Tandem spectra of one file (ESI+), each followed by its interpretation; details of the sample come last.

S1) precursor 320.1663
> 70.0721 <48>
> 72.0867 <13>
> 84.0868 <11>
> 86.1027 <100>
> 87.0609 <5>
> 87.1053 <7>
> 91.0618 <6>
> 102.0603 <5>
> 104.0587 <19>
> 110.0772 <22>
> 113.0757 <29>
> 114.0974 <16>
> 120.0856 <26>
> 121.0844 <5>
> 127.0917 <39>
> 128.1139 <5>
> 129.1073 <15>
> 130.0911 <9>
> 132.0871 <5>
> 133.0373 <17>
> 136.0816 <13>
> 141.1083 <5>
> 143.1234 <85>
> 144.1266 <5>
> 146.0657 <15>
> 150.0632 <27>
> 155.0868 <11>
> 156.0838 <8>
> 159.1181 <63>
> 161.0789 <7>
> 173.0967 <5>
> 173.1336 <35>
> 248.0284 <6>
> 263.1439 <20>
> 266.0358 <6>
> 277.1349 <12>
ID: Composition C13H26N3O4S+; not identified further. This scan alone may not settle the call. Some main peaks are unassigned, so the spectrum may be mixed. It comes off at 3.0 min.

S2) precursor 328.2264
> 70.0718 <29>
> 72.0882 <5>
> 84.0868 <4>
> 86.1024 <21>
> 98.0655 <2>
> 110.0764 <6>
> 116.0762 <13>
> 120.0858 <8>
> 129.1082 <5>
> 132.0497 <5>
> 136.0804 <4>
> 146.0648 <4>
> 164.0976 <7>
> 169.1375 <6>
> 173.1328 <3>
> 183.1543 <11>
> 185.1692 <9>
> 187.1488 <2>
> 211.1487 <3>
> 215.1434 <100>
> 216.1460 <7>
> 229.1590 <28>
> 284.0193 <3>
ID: Ion C16H30N3O4+, likely [M+H]+ of C16H29N3O4; structure open. Estimated probability 0.87. It comes off at 3.0 min.
Peak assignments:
- 215.1434 C15H19O+

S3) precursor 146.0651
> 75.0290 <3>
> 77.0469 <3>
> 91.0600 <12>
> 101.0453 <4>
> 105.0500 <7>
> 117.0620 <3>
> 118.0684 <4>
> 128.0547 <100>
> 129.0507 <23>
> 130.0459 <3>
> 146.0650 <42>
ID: Ion C6H12NOS+, likely [M+H]+ of C6H11NOS; structure open. This scan alone may not settle the call. Estimated probability 0.78. It comes off at 3.0 min.
Peak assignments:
- 118.0684 C5H12NS+ loss of CO
- 128.0547 C6H10NS+ loss of H2O
- 146.0650 C6H12NOS+ precursor

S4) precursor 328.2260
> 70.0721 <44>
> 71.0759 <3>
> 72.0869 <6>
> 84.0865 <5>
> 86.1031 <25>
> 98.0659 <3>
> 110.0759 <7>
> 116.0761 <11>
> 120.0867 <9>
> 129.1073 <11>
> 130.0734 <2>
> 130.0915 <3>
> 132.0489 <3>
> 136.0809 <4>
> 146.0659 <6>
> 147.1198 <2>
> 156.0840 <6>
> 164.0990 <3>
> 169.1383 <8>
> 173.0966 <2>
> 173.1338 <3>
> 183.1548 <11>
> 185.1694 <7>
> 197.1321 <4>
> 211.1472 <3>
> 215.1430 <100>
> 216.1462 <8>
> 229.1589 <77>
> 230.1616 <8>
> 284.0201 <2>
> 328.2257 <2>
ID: Ion C16H30N3O4+, likely [M+H]+ of C16H29N3O4; structure open. Estimated probability 0.87. It comes off at 3.0 min.

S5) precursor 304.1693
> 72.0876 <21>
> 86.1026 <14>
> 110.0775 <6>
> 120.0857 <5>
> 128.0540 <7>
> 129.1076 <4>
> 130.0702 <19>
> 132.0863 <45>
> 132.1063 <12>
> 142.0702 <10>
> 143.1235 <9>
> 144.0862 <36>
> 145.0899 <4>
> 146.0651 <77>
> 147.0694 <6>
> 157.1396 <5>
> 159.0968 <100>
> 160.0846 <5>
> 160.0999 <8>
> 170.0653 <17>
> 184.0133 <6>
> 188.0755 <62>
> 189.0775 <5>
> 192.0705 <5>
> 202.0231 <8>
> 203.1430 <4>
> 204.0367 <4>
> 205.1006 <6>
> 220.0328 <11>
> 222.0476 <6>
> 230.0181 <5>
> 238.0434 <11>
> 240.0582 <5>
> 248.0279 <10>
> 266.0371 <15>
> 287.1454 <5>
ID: Ranked ion formulas (unconfirmed): C13H26N3O3S+ (score 0.67, explains 65%). If right, neutral C13H25N3O3S, [M+H]+. Under C13H26N3O3S+: main product ions: 287.1454 C13H23N2O3S+, 205.1006 C8H17N2O2S+, 192.0705 C7H14NO3S+, 188.0755 C8H14NO2S+, 170.0653 C8H12NOS+, 159.0968 C7H15N2S+, 146.0651 C6H12NOS+, 144.0862 C7H14NS+, 142.0702 C7H12NS+, 132.0863 C6H14NS+, 130.0702 C6H12NS+, 128.0540 C6H10NS+, 120.0857 C5H14NS+. It comes off at 3.1 min.

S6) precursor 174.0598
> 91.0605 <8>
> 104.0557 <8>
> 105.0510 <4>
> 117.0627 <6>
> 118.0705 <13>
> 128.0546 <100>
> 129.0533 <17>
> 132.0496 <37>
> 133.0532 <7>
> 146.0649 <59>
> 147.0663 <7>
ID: Ion formula probably C7H12NO2S+. Estimated probability 0.51. It comes off at 3.1 min.
Peak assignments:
- 118.0705 C5H12NS+ loss of C2O2
- 128.0546 C6H10NS+ loss of CH2O2
- 132.0496 C5H10NOS+ loss of C2H2O
- 146.0649 C6H12NOS+ loss of CO
Possible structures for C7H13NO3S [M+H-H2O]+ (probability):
- N-acetyl-dl-methionine, CSCCC(NC(C)=O)C(=O)O: 21%
- none of these: 79%

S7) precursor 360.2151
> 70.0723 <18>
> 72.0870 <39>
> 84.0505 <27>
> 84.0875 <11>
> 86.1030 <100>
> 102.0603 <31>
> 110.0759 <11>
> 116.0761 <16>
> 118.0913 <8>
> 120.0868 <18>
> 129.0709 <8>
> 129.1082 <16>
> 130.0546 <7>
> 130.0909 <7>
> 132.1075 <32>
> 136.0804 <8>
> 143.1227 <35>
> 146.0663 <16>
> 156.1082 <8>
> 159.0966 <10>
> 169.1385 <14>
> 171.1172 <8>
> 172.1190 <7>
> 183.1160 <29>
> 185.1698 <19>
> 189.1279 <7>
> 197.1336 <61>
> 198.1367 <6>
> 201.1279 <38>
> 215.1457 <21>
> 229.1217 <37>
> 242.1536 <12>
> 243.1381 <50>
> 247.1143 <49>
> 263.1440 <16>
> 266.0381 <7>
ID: Ion C16H30N3O6+, likely [M+H]+ of C16H29N3O6; structure open. Some main peaks are unassigned, so the spectrum may be mixed. It comes off at 3.1 min.

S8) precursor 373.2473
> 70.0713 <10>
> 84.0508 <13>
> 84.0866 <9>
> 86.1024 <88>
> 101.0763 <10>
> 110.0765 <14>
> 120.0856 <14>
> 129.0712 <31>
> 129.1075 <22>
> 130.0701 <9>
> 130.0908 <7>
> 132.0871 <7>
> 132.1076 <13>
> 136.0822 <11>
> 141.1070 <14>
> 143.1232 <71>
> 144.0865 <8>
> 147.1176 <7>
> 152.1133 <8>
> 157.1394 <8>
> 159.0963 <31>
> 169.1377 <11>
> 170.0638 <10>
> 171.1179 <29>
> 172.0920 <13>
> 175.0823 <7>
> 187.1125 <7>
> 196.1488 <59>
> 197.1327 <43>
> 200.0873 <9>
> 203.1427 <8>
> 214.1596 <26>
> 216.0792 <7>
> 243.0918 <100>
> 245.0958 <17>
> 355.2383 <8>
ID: Ion formula probably C17H33N4O5+. Some main peaks are unassigned, so the spectrum may be mixed. It comes off at 3.1 min.

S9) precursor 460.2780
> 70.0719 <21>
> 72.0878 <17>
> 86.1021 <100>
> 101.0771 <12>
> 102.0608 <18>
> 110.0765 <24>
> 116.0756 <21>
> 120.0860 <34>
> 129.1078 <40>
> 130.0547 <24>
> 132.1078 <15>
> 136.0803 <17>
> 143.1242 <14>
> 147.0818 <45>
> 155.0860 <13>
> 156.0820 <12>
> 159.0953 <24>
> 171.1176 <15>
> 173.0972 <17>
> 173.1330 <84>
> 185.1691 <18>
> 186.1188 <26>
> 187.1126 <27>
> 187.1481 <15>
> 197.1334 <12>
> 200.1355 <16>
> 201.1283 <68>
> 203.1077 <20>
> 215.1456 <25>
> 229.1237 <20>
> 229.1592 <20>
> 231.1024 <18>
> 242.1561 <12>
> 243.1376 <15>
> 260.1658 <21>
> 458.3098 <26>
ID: Ion formula probably C20H38N5O7+. Estimated probability 0.64. It comes off at 3.2 min.
Peak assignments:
- 147.0818 C10H11O+
- 155.0860 C12H11+
- 156.0820 C11H10N+
- 171.1176 C13H15+
- 173.0972 C12H13O+
- 173.1330 C13H17+
- 187.1126 C13H15O+
- 187.1481 C14H19+
- 197.1334 C15H17+
- 201.1283 C14H17O+
- 203.1077 C13H15O2+
- 215.1456 C15H19O+
- 229.1237 C15H17O2+
- 229.1592 C16H21O+
- 231.1024 C14H15O3+
- 242.1561 C16H20NO+

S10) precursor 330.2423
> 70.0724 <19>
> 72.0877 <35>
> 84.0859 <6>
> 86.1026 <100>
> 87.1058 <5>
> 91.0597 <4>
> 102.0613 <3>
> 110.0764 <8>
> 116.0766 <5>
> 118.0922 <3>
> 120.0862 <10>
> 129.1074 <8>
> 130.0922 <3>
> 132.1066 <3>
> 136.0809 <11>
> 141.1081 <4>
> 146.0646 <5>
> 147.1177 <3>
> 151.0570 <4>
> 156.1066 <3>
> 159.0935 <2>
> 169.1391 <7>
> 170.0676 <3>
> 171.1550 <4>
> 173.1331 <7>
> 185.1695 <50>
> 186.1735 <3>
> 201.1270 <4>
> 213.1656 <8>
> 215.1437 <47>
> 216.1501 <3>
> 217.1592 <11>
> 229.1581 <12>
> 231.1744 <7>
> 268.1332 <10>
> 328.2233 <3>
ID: Ion formula probably C16H32N3O4+. This scan alone may not settle the call. Some main peaks are unassigned, so the spectrum may be mixed. It comes off at 3.2 min.

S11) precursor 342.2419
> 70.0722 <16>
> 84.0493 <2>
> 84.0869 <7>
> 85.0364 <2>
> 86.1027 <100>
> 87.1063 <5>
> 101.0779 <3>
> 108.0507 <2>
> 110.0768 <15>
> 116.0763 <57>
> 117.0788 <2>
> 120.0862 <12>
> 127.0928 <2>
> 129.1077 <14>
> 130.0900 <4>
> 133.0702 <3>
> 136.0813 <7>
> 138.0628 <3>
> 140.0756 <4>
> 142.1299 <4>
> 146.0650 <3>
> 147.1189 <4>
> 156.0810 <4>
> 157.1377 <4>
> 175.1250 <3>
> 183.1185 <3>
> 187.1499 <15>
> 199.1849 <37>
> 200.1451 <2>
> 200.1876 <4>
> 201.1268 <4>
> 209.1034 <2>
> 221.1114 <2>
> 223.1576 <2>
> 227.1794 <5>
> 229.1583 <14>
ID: Ion formula probably C17H32N3O4+. Some main peaks are unassigned, so the spectrum may be mixed. It comes off at 3.2 min.

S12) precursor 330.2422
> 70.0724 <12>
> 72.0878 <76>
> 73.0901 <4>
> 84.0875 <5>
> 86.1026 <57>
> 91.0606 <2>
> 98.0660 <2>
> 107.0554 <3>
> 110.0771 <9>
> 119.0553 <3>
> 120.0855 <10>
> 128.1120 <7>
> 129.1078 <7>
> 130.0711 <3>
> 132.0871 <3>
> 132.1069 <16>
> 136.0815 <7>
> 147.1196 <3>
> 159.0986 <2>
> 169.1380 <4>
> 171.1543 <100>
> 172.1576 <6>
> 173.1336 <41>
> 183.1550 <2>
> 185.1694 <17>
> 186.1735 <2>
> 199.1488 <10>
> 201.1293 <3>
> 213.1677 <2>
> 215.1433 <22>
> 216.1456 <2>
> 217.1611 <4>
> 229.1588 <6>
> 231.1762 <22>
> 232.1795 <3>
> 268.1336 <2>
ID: Ion formula probably C16H32N3O4+. Some main peaks are unassigned, so the spectrum may be mixed. It comes off at 3.2 min.

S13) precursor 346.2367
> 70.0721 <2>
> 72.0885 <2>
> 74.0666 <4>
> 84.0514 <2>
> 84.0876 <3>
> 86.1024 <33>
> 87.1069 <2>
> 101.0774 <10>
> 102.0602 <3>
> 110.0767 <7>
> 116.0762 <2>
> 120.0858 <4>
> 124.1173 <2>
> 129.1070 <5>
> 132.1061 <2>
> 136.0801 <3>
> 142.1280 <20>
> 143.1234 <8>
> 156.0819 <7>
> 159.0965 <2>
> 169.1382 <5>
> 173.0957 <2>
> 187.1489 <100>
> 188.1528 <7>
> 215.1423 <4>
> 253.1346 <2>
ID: Ion C16H32N3O5+, likely [M+H]+ of C16H31N3O5; structure open. This scan alone may not settle the call. Estimated probability 0.86. It comes off at 3.2 min.
Peak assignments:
- 156.0819 C11H10N+
- 187.1489 C14H19+

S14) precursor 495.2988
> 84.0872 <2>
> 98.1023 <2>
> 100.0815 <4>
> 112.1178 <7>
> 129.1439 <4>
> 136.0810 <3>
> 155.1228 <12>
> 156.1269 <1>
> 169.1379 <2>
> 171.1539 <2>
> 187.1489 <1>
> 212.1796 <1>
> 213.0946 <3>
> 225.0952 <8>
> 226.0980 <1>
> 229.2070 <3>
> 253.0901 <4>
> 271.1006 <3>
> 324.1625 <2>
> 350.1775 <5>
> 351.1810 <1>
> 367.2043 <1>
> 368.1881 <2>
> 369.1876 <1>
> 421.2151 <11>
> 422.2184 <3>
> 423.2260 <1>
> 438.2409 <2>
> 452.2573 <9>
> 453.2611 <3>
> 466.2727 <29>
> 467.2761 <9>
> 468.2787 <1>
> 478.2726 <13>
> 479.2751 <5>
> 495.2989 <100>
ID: Ion C28H39N4O4+, likely [M+H]+ of C28H38N4O4; structure open. Class: Macrolactams. Estimated probability 0.77. It comes off at 3.2 min.
Peak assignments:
- 187.1489 C14H19+
- 324.1625 C20H22NO3+
- 350.1775 C22H24NO3+
- 367.2043 C22H27N2O3+
- 368.1881 C22H26NO4+
- 369.1876 C26H25O2+
- 421.2151 C25H29N2O4+ loss of C3H10N2
- 438.2409 C25H32N3O4+ loss of C3H7N
- 452.2573 C26H34N3O4+ loss of C2H5N
- 466.2727 C27H36N3O4+ loss of CH3N
- 478.2726 C28H36N3O4+ loss of NH3
- 495.2989 C28H39N4O4+ precursor
Possible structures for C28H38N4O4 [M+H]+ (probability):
- O=C1CC2NCCCNCCCCN(CCCN1)C(=O)CCc1ccc(O)c(c1)Oc1ccc2cc1 (in silico): 17%
- none of these: 83%

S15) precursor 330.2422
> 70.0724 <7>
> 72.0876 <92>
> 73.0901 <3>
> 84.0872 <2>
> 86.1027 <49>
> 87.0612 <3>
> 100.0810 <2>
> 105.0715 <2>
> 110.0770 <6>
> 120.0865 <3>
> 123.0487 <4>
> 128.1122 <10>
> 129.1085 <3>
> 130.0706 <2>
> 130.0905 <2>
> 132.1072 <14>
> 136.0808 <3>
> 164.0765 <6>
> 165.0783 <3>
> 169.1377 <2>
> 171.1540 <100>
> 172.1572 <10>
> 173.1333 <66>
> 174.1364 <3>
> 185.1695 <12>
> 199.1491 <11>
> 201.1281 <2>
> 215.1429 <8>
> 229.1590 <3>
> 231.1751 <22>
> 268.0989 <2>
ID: Ion formula probably C16H32N3O4+. This scan alone may not settle the call. Some main peaks are unassigned, so the spectrum may be mixed. It comes off at 3.2 min.

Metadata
Species: Mus musculus
Mass spectrometer: impact
Latitude and longitude as deposited: 32.84 N, 117.26 W
Health: Chagas disease (infected)
Treatment: Trypanosoma cruzi infection (CL+Luc)
Time: day 17 post-infection
Material: feces
Infection phase: post
Extract: 50% methanol
Method: LC-MS C18 positive ESI, maXis Impact
